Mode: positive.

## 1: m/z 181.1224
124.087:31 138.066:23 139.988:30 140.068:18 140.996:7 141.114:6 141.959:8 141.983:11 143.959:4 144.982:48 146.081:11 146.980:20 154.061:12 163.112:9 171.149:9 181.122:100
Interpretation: Likely formula C11H16O2 ([M+H]+, ion C11H17O2+).

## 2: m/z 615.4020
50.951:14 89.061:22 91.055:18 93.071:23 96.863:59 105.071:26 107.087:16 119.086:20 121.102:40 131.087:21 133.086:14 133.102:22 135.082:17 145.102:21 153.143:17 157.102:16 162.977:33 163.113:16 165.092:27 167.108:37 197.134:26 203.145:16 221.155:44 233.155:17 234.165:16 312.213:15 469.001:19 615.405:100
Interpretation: Low-mass fragments fit 165.092 C10H13O2+, 163.113 C11H15O+, 157.102 C12H13+, 145.102 C11H13+, 135.082 C9H11O+, 133.102 C10H13+, 131.087 C10H11+, 121.102 C9H13+, 119.086 C9H11+, 107.087 C8H11+, 105.071 C8H9+, 93.071 C7H9+, 91.055 C7H7+. Possible markers: 91.055 (benzyl or tropylium).

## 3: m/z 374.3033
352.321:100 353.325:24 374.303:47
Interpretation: Ion formula C22H41NNaO2+; adduct and structure open. Another ion of the same compound would help confirm this. Much of the strong signal is not assigned to this ion.

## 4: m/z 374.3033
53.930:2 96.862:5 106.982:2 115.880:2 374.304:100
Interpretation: Ion formula C22H41NNaO2+; adduct and structure open. Another ion of the same compound would help confirm this.

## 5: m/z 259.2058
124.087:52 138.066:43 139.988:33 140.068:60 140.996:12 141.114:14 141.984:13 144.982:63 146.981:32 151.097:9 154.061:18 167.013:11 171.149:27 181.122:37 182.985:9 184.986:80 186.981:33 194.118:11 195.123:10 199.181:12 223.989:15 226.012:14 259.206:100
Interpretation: Ion formula C18H27O+; adduct and structure open. A better scan would help confirm this. Much of the strong signal is not assigned to this ion.

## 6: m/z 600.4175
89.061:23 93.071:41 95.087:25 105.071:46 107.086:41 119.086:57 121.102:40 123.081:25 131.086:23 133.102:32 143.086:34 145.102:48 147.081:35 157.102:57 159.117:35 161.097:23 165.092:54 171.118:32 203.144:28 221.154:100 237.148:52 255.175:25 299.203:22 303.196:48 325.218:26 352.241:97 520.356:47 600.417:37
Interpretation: Low-mass fragments fit 171.118 C13H15+, 159.117 C12H15+, 157.102 C12H13+, 145.102 C11H13+, 143.086 C11H11+, 133.102 C10H13+, 131.086 C10H11+, 123.081 C8H11O+, 121.102 C9H13+, 119.086 C9H11+, 107.086 C8H11+, 105.071 C8H9+, 95.087 C7H11+, 93.071 C7H9+, 89.061 C4H9O2+. Possible markers: 89.061 (polyethylene glycol unit).

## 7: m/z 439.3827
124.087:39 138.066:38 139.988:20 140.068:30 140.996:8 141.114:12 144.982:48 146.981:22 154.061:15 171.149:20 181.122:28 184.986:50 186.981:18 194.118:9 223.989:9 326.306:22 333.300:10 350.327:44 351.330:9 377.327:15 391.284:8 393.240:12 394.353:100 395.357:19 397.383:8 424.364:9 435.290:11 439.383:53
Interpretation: Low-mass fragments fit 154.061 C6H8N3O2+, 141.114 C6H13N4+, 138.066 C6H8N3O+, 124.087 C6H10N3+.

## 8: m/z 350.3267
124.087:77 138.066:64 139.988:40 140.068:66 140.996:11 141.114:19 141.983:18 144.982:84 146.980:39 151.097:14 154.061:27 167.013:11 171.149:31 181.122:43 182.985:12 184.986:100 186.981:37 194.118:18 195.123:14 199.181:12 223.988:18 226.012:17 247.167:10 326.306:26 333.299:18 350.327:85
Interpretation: Ion formula C19H44NO4+; adduct and structure open. A better scan would help confirm this. Much of the strong signal is not assigned to this ion.

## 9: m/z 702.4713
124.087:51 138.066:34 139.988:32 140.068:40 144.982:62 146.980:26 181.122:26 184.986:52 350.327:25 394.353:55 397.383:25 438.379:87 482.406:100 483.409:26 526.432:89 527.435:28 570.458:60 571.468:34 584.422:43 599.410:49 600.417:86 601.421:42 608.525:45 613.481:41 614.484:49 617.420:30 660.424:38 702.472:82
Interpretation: Low-mass fragments fit 138.066 C6H8N3O+, 124.087 C6H10N3+.

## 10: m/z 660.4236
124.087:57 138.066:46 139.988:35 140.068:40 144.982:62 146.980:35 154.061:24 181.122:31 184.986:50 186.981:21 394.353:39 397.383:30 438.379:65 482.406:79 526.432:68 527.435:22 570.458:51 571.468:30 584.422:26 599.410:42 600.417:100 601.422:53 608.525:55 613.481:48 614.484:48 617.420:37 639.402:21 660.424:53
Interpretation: Tentative composition C34H63NO9P+. A better scan would help confirm this.

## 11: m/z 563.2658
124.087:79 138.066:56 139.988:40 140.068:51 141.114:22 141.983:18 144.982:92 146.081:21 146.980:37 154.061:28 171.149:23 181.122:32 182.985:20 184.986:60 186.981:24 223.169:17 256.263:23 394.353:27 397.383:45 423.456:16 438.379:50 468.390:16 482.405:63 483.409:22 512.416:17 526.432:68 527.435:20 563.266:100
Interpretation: Low-mass fragments fit 146.081 C6H12NO3+, 141.114 C6H13N4+, 138.066 C6H8N3O+, 124.087 C6H10N3+.

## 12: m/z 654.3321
51.012:2 57.071:38[C4H9+] 70.984:2 83.050:29[C5H7O+] 91.055:4[C7H7+] 96.858:12 96.864:26 105.071:2 129.070:2 141.071:8[C11H9+] 147.117:44[C11H15+] 163.016:2 200.995:2 227.048:3 239.048:9[C11H12O4P+] 337.024:60[C11H15O8P2+] 393.087:22[C15H23O8P2+] 396.692:2 469.122:11[C21H27O8P2+ (loss of C12H27N)] 525.183:31[C25H35O8P2+ (loss of C8H19N)] 539.448:2 565.331:2 581.244:49[C29H43O8P2+ (loss of C4H11N)] 592.248:2 637.307:100[C33H51O8P2+ (loss of NH3)]
Interpretation: Likely formula C33H50O8P2 ([M+NH4]+, ion C33H54NO8P2+).
Possible structures for C33H50O8P2 [M+NH4]+ (probability): CC(C)(C)c1ccc(OP2(=O)OCC3(CO2)COP(=O)(Oc2ccc(C(C)(C)C)cc2C(C)(C)C)OC3)c(C(C)(C)C)c1 (0.51) | something else (0.49)

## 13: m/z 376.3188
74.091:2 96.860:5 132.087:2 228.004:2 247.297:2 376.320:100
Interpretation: Ion formula C22H43NNaO2+; adduct and structure open. Another ion of the same compound would help confirm this.

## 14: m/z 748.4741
57.071:11[C4H9+] 67.055:8[C5H7+] 71.087:9[C5H11+] 81.071:18[C6H9+] 83.087:7[C6H11+] 85.102:6[C6H13+] 95.087:11[C7H11+] 96.863:22 109.066:6[C7H9O+] 111.045:19[C6H7O2+] 121.102:6[C9H13+] 133.102:6[C10H13+] 135.118:7[C10H15+] 137.060:100[C8H9O2+] 147.118:8[C11H15+] 149.097:7[C10H13O+] 161.097:8[C11H13O+] 163.113:5[C11H15O+] 203.181:13[C15H23+] 231.175:18[C16H23O+] 249.186:14[C16H25O2+] 277.181:57[C17H25O3+] 295.191:7[C17H27O4+] 313.275:19[C19H37O3+] 320.225:6[C19H30NO3+] 589.448:48[C36H61O6+ (loss of C2H10NO5P)] 607.458:30[C36H63O7+ (loss of C2H8NO4P)] 730.473:7
Interpretation: Tentative composition C38H71NO11P+.

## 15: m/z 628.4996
87.045:5[C4H7O2+] 89.061:100[C4H9O2+] 96.862:14 133.086:50[C6H13O3+] 153.147:2 162.980:5 177.113:11[C8H17O4+] 221.140:2 415.255:42[C18H39O10+] 628.502:6[C32H70NO10+ precursor]
Interpretation: Tentatively CCCCCCCCCCCCCCOCCOCCOCCOCCOCCOCCOCCOCCOCCO or a related isomer (C32H66O10, [M+NH4]+).
Possible structures for C32H66O10 [M+NH4]+ (probability): CCCCCCCCCCCCCCOCCOCCOCCOCCOCCOCCOCCOCCOCCO (0.65) | something else (0.35)

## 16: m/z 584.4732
81.071:5[C6H9+] 87.045:4[C4H7O2+] 89.061:100[C4H9O2+] 93.071:7[C7H9+] 95.087:6[C7H11+] 96.862:11 105.071:9[C8H9+] 107.087:8[C8H11+] 109.102:4 119.086:13[C9H11+] 121.102:7[C9H13+] 131.086:5[C10H11+] 133.086:52[C6H13O3+] 133.102:7[C10H13+] 135.117:4 143.086:5[C11H11+] 145.102:10[C11H13+] 147.118:4 157.102:7[C12H13+] 159.118:7[C12H15+] 162.983:4 171.118:5[C13H15+] 173.133:4 177.113:14[C8H17O4+] 183.118:4[C14H15+] 209.133:4[C16H17+] 283.176:3 371.229:58[C16H35O9+]
Interpretation: Tentative composition C30H66NO9+.
Possible structures for C30H62O9 [M+NH4]+ (probability): CCCCCCCCCCCCCCOCCOCCOCCOCCOCCOCCOCCOCCO (0.39) | something else (0.61)

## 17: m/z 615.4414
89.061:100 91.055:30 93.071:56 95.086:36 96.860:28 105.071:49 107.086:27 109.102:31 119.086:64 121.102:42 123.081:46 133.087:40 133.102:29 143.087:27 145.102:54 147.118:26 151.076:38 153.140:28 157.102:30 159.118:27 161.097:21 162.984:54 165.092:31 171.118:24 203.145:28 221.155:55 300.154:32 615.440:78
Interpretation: Low-mass fragments fit 171.118 C13H15+, 159.118 C12H15+, 157.102 C12H13+, 153.140 C9H17N2+, 147.118 C11H15+, 145.102 C11H13+, 143.087 C11H11+, 133.102 C10H13+, 133.087 C6H13O3+, 123.081 C8H11O+, 121.102 C9H13+, 119.086 C9H11+, 109.102 C8H13+, 107.086 C8H11+, 105.071 C8H9+, 95.086 C7H11+, 93.071 C7H9+, 91.055 C7H7+, 89.061 C4H9O2+. Possible markers: 133.087 (polyethylene glycol unit), 91.055 (benzyl or tropylium), 89.061 (polyethylene glycol unit).

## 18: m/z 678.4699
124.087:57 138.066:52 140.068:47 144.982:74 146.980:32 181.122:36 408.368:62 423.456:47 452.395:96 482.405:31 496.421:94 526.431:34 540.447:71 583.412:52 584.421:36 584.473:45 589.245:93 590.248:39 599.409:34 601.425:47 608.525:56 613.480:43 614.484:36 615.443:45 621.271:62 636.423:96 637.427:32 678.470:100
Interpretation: Low-mass fragments fit 138.066 C6H8N3O+, 124.087 C6H10N3+.

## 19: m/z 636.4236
55.045:4 55.055:3 57.071:15[C4H9+] 67.055:15[C5H7+] 69.071:7[C5H9+] 71.050:4[C4H7O+] 71.087:11[C5H11+] 81.071:38[C6H9+] 83.087:7[C6H11+] 85.066:9[C5H9O+] 85.102:7[C6H13+] 95.086:38[C7H11+] 96.861:6 109.102:6[C8H13+] 123.118:6[C9H15+] 147.117:6[C11H15+] 162.972:3 162.986:3 165.128:5[C11H17O+] 208.171:12[C13H22NO+] 226.182:7[C13H24NO2+] 313.277:4[C19H37O3+] 468.998:2 495.407:100[C30H55O5+ (loss of C2H8NO4P)] 618.417:20[C32H61NO8P+ (loss of H2O)]
Interpretation: A weak lead: PE 27:1;O, C32H62NO9P, [M+H]+.
